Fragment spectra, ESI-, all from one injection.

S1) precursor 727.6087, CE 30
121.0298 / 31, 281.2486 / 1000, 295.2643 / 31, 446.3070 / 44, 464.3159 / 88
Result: Best ion formula, uncertain: C43H83O8-. Another ion of the same compound would help confirm this. The spectrum may be mixed. It comes off at 16.8 min.
Fragment ions: m/z 281.2486 C18H33O2-

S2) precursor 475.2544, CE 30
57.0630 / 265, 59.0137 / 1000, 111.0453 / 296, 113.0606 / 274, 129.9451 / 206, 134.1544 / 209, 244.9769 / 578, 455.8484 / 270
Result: Best ion formula, uncertain: C23H39O10-. The spectrum may be mixed. It comes off at 16.8 min.
Fragment ions: m/z 59.0137 C2H3O2- | m/z 111.0453 C6H7O2- | m/z 113.0606 C6H9O2-

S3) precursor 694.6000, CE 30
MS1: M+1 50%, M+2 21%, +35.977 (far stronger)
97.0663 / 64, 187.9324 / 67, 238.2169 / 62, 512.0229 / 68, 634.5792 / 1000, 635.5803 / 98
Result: Likely inorganic or metal-containing ion. It comes off at 16.8 min.

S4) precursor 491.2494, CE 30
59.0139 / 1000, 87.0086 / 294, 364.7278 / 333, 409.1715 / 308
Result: Best ion formula, uncertain: C23H39O11-. Another ion of the same compound would help confirm this. The spectrum may be mixed. It comes off at 16.8 min.
Fragment ions: m/z 59.0139 C2H3O2- | m/z 87.0086 C3H3O3- | m/z 409.1715 C17H29O11- (loss of C6H10)

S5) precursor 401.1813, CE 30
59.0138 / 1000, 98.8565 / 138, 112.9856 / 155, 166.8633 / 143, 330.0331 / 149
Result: Best ion formula, uncertain: C19H29O9-. The spectrum may be mixed. It comes off at 16.8 min.
Fragment ions: m/z 59.0138 C2H3O2-

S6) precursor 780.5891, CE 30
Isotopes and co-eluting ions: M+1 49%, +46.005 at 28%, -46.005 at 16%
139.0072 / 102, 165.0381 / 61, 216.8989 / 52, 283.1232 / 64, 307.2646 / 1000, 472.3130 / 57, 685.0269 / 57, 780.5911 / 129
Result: Best ion formula, uncertain: C45H83NO7P-. This scan alone may not settle the call. It comes off at 16.8 min.
Fragment ions: m/z 307.2646 C20H35O2- | m/z 780.5911 C45H83NO7P- (precursor)

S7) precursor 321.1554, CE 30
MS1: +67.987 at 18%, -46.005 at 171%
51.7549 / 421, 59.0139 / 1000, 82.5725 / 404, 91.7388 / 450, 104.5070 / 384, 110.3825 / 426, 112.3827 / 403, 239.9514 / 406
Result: Best ion formula, uncertain: C14H25O8-. This scan alone may not settle the call. Some main peaks are unassigned, so the spectrum may be mixed. It comes off at 16.8 min.

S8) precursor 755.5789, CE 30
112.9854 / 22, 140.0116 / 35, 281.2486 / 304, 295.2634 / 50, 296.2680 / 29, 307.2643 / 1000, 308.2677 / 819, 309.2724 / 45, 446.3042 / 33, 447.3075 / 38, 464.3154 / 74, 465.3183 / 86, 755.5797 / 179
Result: Likely the lipid PE O-38:3 (C43H82NO7P, [M-H]-). What was isolated is the M+1 isotope of that ion. It comes off at 16.8 min.

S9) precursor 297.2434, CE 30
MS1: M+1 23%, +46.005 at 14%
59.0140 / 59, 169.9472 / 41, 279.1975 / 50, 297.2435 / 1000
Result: Best ion formula, uncertain: C18H33O3-. It comes off at 16.8 min.

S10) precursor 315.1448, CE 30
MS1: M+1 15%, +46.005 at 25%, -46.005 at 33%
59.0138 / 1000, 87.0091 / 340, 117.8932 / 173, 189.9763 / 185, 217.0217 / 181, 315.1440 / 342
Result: Best ion formula, uncertain: C15H23O7-. It comes off at 16.8 min.
Fragment ions: m/z 59.0138 C2H3O2- | m/z 87.0091 C3H3O3- | m/z 315.1440 C15H23O7- (precursor)

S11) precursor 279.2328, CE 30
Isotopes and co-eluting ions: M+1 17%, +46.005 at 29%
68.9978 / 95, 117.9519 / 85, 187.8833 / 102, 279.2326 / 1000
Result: Best ion formula, uncertain: C18H31O2-. This scan alone may not settle the call. It comes off at 16.8 min.

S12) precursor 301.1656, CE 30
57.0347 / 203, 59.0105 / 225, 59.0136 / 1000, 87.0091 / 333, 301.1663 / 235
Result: Best ion formula, uncertain: C15H25O6-. The spectrum may be mixed. It comes off at 16.8 min.
Fragment ions: m/z 57.0347 C3H5O- | m/z 59.0136 C2H3O2- | m/z 87.0091 C3H3O3- | m/z 301.1663 C15H25O6- (precursor)

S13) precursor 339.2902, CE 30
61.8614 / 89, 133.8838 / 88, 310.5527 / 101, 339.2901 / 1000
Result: Best ion formula, uncertain: C21H39O3-. This scan alone may not settle the call. The spectrum may be mixed. It comes off at 16.8 min.

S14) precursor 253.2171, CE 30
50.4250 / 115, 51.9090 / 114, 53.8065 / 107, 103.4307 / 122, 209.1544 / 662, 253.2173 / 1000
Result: Composition C16H29O2-; not identified further. This scan alone may not settle the call. The spectrum may be mixed. It comes off at 16.8 min.
Fragment ions: m/z 209.1544 C13H21O2- (loss of C3H8) | m/z 253.2173 C16H29O2- (precursor)

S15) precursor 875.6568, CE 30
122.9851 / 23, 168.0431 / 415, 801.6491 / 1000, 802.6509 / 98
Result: Composition C48H93NO10P-; not identified further. What was isolated is the M+1 isotope of that ion. The spectrum may be mixed. It comes off at 16.8 min.

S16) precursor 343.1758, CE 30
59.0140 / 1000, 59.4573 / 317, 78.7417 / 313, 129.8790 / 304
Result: Composition C17H27O7-; not identified further. This scan alone may not settle the call. The spectrum may be mixed. It comes off at 16.8 min.
Fragment ions: m/z 59.0140 C2H3O2-

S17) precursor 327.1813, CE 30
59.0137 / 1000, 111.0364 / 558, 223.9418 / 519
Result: Composition C17H27O6-; not identified further. This scan alone may not settle the call. The spectrum may be mixed. It comes off at 16.8 min.

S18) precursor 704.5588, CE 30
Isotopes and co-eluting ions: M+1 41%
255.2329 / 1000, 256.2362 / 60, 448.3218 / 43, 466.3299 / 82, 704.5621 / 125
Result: C39H79NO7P-; most likely C39H80NO7P as [M-H]-. No structure assigned. Likely class: Glycerophospholipids. It comes off at 16.8 min.
Fragment ions: m/z 255.2329 C16H31O2- | m/z 466.3299 C23H49NO6P- | m/z 704.5621 C39H79NO7P- (precursor)

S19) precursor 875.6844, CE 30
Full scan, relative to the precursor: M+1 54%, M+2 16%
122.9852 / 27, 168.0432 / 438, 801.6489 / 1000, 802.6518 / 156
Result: Likely the lipid SM 41:1;O3 (C46H93N2O7P, [M+CH3COO]-). It comes off at 16.8 min.
Fragment ions: m/z 168.0432 C4H11NO4P- | m/z 801.6489 C45H90N2O7P- (loss of C3H6O2)

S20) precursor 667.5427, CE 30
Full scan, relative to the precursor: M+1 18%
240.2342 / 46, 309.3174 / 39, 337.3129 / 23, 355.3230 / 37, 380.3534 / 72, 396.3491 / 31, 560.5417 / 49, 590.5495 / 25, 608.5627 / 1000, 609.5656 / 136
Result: Likely inorganic or metal-containing ion. It comes off at 16.8 min.

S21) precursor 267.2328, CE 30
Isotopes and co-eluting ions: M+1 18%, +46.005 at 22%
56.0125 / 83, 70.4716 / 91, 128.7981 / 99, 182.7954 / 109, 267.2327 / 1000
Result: Composition C17H31O2-; not identified further. This scan alone may not settle the call. It comes off at 16.8 min.

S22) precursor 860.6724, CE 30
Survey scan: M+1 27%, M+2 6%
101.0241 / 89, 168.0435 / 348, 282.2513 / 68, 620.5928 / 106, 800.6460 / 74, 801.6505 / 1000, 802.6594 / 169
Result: Best ion formula, uncertain: C48H92NO11-. What was isolated is the M+2 isotope of that ion. It comes off at 16.8 min.

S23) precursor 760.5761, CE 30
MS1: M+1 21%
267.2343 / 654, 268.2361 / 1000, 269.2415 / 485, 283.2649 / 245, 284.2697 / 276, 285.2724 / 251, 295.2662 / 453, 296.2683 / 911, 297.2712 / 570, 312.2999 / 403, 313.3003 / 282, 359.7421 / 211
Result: Composition C42H81NO8P-; not identified further. What was isolated is the M+2 isotope of that ion. It comes off at 16.8 min.

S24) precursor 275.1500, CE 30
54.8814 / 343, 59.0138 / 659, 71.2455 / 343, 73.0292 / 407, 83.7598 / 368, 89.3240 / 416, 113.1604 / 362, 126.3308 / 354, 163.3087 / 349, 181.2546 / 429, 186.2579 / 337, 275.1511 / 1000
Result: Composition C13H23O6-; not identified further. This scan alone may not settle the call. Some main peaks are unassigned, so the spectrum may be mixed. The spectrum may be mixed. It comes off at 16.8 min.

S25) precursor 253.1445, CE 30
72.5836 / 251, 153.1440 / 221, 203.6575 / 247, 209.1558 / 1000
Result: Composition C14H21O4-; not identified further. This scan alone may not settle the call. The spectrum may be mixed. It comes off at 16.8 min.

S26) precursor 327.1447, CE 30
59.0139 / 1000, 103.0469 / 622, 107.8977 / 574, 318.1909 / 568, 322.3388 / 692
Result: Best ion formula, uncertain: C16H23O7-. This scan alone may not settle the call. The spectrum may be mixed. It comes off at 16.8 min.

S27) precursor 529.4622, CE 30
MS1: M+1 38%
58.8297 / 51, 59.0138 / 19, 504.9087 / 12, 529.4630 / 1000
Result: Best ion formula, uncertain: C35H61O3-. This scan alone may not settle the call. It comes off at 16.8 min.

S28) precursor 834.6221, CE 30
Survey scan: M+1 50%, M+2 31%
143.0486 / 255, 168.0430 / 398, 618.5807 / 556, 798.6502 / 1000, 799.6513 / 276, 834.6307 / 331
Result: Best ion formula, uncertain: C45H89NO10P-. This scan alone may not settle the call. It comes off at 16.8 min.

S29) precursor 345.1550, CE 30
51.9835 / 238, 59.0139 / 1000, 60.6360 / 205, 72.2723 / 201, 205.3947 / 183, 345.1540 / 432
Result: Composition C16H25O8-; not identified further. This scan alone may not settle the call. The spectrum may be mixed. It comes off at 16.8 min.
Fragment ions: m/z 59.0139 C2H3O2- | m/z 345.1540 C16H25O8- (precursor)

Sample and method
Organism or sample type: Caenorhabditis elegans
Mass spectrometer: Thermo Orbitrap ID-X Tribrid
Preparation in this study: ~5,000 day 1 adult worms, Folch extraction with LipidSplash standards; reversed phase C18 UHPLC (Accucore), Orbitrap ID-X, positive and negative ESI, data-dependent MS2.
Sample: genotype: wild type; medium: NGM plates with OP50, 51 mM NaCl; method: negative mode lipidomics, C18; material: whole worms (day 1 adults); time: day 1 adult
Data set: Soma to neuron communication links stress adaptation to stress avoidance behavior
